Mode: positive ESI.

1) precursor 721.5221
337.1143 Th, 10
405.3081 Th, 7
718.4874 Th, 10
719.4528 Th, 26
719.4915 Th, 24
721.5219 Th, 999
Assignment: Best ion formula, uncertain: C40H74NaO9+. This ion alone may not settle the call. Retention time: 7.8 min.

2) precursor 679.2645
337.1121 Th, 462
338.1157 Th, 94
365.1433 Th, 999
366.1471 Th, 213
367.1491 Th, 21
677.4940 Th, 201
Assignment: Candidate ion formulas, none certain: C33H43O15+ 0.22. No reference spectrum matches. Retention time: 8.0 min.

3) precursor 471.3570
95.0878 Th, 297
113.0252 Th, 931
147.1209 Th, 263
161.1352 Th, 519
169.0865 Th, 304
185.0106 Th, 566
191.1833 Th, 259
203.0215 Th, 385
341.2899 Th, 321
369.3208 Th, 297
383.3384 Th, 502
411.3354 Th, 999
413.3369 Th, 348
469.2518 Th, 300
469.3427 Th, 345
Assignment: Best ion formula, uncertain: C29H47N2O3+. This scan alone may not settle the call. Retention time: 8.0 min.

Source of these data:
Organism: Homo sapiens
MS platform: maXis
Preparation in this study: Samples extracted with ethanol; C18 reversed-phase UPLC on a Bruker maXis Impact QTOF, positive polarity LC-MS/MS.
Method: C18 RP-UPLC maXis Impact positive mode
Clinical group: healthy late preterm infant
Material: oral cavity swab
Accession: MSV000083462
